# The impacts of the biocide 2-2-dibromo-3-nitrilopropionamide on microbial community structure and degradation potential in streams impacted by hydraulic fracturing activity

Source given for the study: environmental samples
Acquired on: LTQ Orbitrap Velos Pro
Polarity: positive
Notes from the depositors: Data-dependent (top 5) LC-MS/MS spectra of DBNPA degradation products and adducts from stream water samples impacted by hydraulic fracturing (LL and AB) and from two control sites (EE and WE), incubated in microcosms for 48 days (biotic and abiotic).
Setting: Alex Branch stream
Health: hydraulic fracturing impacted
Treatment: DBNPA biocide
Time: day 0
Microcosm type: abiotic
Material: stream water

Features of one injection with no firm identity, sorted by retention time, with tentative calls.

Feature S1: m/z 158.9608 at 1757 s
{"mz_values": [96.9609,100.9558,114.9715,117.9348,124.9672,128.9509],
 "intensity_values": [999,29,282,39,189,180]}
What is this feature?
Reads as inorganic or metal-containing ion. Confidence 0.80.

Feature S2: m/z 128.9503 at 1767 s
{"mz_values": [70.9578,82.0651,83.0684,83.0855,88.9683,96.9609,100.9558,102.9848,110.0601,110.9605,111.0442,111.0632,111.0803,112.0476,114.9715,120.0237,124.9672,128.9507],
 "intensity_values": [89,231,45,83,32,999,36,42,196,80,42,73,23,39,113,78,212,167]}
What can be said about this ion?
Ion C2H3Cl2O2+, likely [M+H]+ of C2H2Cl2O2; structure open.

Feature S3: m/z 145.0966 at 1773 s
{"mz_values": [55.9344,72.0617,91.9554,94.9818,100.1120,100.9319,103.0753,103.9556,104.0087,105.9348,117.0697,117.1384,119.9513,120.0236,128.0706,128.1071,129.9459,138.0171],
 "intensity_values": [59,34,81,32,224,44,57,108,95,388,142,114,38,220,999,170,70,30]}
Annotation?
Ion C6H13N2O2+, likely [M+H]+ of C6H12N2O2; structure open. Much of the strong signal is not assigned to this ion.

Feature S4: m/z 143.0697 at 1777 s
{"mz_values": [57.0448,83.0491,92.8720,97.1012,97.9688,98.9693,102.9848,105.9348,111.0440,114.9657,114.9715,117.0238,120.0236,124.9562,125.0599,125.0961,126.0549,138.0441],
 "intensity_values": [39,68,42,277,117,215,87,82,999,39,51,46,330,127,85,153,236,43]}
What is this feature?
Best ion formula, uncertain: C7H11O3+. The call may need more than this one scan. Much of the strong signal is not assigned to this ion.

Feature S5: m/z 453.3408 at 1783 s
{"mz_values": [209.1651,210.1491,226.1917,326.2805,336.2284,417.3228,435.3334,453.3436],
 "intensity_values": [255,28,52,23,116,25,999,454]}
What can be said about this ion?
[M+H]+ of C24H44N4O4; best candidate, uncertain: O=C1CCCCC(=O)NCCCCCCNC(=O)CCCCC(=O)NCCCCCCN1. Confidence 0.65.
Candidates for C24H44N4O4 [M+H]+, with the chance of each: O=C1CCCCC(=O)NCCCCCCNC(=O)CCCCC(=O)NCCCCCCN1, p=65%; O=C1CCCCCNC(=O)CCCCCNC(=O)CCCCCNC(=O)CCCCCN1, p=8%; none of these, p=27%
Peak assignments: 209.1651: C12H21N2O+; 226.1917: C12H24N3O+; 336.2284: C18H30N3O3+; 435.3334: C24H43N4O3+ (H2O lost); 453.3436: C24H45N4O4+ (precursor)

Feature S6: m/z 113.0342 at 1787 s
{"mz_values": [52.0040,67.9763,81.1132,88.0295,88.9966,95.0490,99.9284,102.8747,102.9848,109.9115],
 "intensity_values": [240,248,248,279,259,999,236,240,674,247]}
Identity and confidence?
Best ion formula, uncertain: C4H5N2O2+. Much of the strong signal is not assigned to this ion.

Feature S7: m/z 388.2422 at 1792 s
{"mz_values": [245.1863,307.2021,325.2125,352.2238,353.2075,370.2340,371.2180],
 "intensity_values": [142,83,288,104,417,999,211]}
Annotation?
Ion C18H34N3O6+, likely [M+H]+ of C18H33N3O6; structure open. Confidence 0.84.
Peak assignments: 245.1863: C12H25N2O3+; 307.2021: C17H27N2O3+ (CH7NO3 lost); 325.2125: C17H29N2O4+ (CH5NO2 lost); 352.2238: C18H30N3O4+ (2 H2O lost); 353.2075: C18H29N2O5+ (H2O + NH3 lost); 370.2340: C18H32N3O5+ (H2O lost); 371.2180: C18H31N2O6+ (NH3 lost)

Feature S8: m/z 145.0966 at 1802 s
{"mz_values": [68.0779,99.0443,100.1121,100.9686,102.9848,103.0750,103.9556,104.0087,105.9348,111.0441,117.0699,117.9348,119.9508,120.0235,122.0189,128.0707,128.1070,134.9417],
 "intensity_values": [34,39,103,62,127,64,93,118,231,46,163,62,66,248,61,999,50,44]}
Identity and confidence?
Ion C6H13N2O2+, likely [M+H]+ of C6H12N2O2; structure open. Confidence 0.72.
Candidates for C6H12N2O2 [M+H]+, with the chance of each: Adipamide, NC(=O)CCCCC(N)=O, p=15%; 3-methylpentanediamide, CC(CC(N)=O)CC(N)=O, p=3%; none of these, p=82%
Peak assignments: 103.0750: C5H11O2+ (CH2N2 lost); 128.0707: C6H10NO2+ (NH3 lost)
